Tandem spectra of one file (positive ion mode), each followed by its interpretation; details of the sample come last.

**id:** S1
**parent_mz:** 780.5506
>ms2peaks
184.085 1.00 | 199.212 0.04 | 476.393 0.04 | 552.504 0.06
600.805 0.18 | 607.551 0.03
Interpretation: Best ion formula, uncertain: C44H79NO8P+. RT 49.4 min.

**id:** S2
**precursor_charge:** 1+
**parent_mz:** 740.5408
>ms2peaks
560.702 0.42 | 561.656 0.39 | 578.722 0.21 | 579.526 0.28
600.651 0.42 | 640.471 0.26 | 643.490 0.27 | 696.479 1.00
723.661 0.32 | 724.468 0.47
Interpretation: Best ion formula, uncertain: C38H79NO10P+. RT 48.5 min.

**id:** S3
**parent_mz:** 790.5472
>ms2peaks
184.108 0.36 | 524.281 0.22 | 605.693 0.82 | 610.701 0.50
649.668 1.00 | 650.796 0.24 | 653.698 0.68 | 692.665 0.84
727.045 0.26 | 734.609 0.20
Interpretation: Best ion formula, uncertain: C42H79NO10P+. What was isolated is the M+2 isotope of that ion. RT 50.1 min.

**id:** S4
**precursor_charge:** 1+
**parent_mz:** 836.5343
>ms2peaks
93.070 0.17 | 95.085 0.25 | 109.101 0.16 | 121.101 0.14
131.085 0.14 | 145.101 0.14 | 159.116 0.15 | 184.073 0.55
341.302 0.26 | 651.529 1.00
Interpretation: By mass alone: 159.116 C12H15+, 145.101 C11H13+, 131.085 C10H11+, 121.101 C9H13+, 109.101 C8H13+, 95.085 C7H11+, 93.070 C7H9+. RT 45.4 min.

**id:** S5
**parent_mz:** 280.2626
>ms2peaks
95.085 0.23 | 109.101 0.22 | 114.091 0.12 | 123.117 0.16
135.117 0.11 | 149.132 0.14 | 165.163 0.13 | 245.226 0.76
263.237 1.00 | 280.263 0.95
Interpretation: Probably FA 18:2 amide, C18H33NO, as [M+H]+. RT 47.2 min.
Assigned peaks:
  m/z 95.085 C7H11+
  m/z 109.101 C8H13+
  m/z 114.091 C6H12NO+
  m/z 123.117 C9H15+
  m/z 135.117 C10H15+
  m/z 149.132 C11H17+
  m/z 165.163 C12H21+
  m/z 245.226 C18H29+
  m/z 263.237 C18H31O+
  m/z 280.263 precursor

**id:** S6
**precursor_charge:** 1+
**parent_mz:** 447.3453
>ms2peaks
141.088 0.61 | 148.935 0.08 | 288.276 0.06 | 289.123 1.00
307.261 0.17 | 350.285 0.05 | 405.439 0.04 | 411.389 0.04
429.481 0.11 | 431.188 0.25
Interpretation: Best ion formula, uncertain: C28H47O4+. A better scan would help confirm this. Much of the strong signal is not assigned to this ion. RT 50.3 min.

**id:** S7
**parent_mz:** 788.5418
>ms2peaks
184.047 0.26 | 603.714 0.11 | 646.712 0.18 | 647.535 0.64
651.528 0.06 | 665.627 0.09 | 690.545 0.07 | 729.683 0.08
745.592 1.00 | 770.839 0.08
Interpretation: Ion formula C42H79NO10P+; adduct and structure open. A better scan would help confirm this. Much of the strong signal is not assigned to this ion. RT 52.4 min.

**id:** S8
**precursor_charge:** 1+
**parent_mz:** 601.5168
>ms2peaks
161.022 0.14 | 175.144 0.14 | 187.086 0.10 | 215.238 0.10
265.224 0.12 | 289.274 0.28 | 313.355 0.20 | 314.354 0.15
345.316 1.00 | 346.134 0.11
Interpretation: Best ion formula, uncertain: C39H69O4+. RT 46.4 min.
Assigned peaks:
  m/z 289.274 C17H37O3+
  m/z 345.316 C24H41O+

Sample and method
Organism or sample type: Mus musculus
MS platform: LTQ Orbitrap Velos
Preparation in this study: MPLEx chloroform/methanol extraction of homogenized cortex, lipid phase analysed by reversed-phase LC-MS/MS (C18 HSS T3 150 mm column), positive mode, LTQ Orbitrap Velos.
Time: 1 days
Material: brain cortex
Extract: MPLEx chloroform/methanol, lipid phase
Treatment: mock (PBS)
Strain: C57BL/6J
Method: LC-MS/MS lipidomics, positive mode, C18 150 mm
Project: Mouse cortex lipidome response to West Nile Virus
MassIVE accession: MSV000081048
